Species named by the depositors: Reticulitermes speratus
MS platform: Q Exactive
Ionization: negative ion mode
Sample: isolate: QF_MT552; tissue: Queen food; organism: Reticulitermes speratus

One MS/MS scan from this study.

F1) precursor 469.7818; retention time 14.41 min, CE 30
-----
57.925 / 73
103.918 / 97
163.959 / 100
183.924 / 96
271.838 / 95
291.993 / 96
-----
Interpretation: Reads as inorganic or metal-containing ion.
